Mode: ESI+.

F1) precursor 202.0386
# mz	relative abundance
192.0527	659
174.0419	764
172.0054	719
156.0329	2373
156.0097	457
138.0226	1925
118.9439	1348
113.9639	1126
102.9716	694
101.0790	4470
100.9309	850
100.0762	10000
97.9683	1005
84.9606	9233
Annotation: Precursor loses CH2O2 to 156.0329, CH2O2 + H2O to 138.0226. Observed at 84 s.

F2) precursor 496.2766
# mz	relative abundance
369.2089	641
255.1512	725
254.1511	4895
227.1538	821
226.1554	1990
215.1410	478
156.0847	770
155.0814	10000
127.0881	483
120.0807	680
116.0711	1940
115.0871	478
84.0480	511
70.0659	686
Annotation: By mass alone: 155.0814 C7H11N2O2+, 120.0807 C8H10N+, 116.0711 C5H10NO2+. Observed at 188 s.

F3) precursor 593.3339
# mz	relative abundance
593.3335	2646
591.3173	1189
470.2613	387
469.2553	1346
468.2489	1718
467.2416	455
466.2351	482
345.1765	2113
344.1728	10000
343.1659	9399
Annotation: Ion C33H45N4O6+, likely [M+H]+ of C33H44N4O6; structure open. Observed at 271 s.
Possible structures for C33H44N4O6 [M+H]+ (probability): CCC1=C(C)C(=O)NC1CC1=NC(=Cc2[nH]c(CC3NC(=O)C(CC)C3C)c(C)c2CCC(=O)O)C(CCC(=O)O)=C1C (in silico): 0.12; CCC=C(C)C(Cc1[nH]c(C=C2N=C(CC3NC(=O)C(C)=C3CC)C(C)=C2CCC(=O)O)c(CCC(=O)O)c1C)NC=O: 0.04; none of these: 0.84
Peak formulas, by exact mass: 593.3335: C33H45N4O6+ precursor; 468.2489: C26H34N3O5+; 466.2351: C26H32N3O5+; 344.1728: C19H24N2O4+•; 343.1659: C19H23N2O4+

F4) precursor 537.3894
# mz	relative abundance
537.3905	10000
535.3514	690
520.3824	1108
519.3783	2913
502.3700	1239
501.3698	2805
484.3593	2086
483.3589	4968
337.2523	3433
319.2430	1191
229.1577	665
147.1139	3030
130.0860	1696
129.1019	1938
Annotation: Ion C30H53N2O6+, likely [M+H]+ of C30H52N2O6; structure open. This scan alone may not settle the call. Observed at 281 s.
Possible structures for C30H52N2O6 [M+H]+ (probability): Lys-CA, CC(CCC(=O)NC(CCCCN)C(=O)O)C1CCC2C3C(O)CC4CC(O)CCC4(C)C3CC(O)C12C: 0.26; none of these: 0.74
Peak formulas, by exact mass: 537.3905: C30H53N2O6+ precursor; 519.3783: C30H51N2O5+ (loss of H2O); 501.3698: C30H49N2O4+ (loss of 2 H2O); 483.3589: C30H47N2O3+ (loss of 3 H2O); 147.1139: C6H15N2O2+; 130.0860: C6H12NO2+; 129.1019: C6H13N2O+

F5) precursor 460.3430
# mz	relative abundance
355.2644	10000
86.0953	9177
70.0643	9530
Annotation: Ion formula probably C28H46NO4+. Observed at 287 s.
Peak formulas, by exact mass: 355.2644: C24H35O2+; 70.0643: C4H8N+

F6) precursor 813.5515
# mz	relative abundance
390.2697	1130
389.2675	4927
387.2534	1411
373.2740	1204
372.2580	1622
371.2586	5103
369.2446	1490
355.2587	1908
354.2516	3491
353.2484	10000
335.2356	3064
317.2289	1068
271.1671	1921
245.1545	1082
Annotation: Composition C48H77O10+; not identified further. Observed at 318 s.

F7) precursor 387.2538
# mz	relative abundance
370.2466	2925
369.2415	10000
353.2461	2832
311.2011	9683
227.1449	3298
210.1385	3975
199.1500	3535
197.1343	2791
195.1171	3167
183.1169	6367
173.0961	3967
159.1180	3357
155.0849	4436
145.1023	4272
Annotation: Composition C24H35O4+; not identified further. This scan alone may not settle the call. Observed at 344 s.
Peak formulas, by exact mass: 311.2011: C21H27O2+ (loss of C3H8O2); 195.1171: C15H15+; 183.1169: C14H15+; 173.0961: C12H13O+; 159.1180: C12H15+; 155.0849: C12H11+; 145.1023: C11H13+

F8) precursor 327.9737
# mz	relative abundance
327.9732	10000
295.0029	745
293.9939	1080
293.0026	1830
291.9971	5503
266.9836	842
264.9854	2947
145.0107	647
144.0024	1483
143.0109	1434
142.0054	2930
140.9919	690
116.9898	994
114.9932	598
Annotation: Ion C9H6Cl2F6NO+, likely [M+H]+ of C9H5Cl2F6NO; structure open. Observed at 405 s.
Possible structures for C9H5Cl2F6NO [M+H]+ (probability): 2,5-dichloro-4-(1,1,2,3,3,3-hexafluoropropoxy)aniline, Nc1cc(Cl)c(OC(F)(F)C(F)C(F)(F)F)cc1Cl: 0.48; Nc1c(Cl)cc(OC(F)(F)C(F)C(F)(F)F)cc1Cl (in silico): 0.03; none of these: 0.49
Peak formulas, by exact mass: 327.9732: C9H6Cl2F6NO+ precursor; 291.9971: C9H5ClF6NO+ (loss of HCl); 264.9854: C8H4ClF6O+ (loss of CH2ClN); 144.0024: C3H5ClF2NO+; 142.0054: C6H5ClNO+; 140.9919: C4H4ClF2O+; 116.9898: C5H3ClF+

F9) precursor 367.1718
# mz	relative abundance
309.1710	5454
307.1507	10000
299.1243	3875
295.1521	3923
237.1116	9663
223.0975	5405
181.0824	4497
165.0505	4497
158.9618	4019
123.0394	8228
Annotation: Ion formula probably C17H28NaO7+. This scan alone may not settle the call. Observed at 715 s.

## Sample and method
Species: Acinonyx jubatus
MS platform: maXis
Study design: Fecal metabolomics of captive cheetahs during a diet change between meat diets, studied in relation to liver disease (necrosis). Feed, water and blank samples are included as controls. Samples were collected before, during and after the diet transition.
Method: C18 positive ESI maXis
Time: DAY 4
Material: feces
Treatment: diet change to new meat diet
Health: healthy
Title: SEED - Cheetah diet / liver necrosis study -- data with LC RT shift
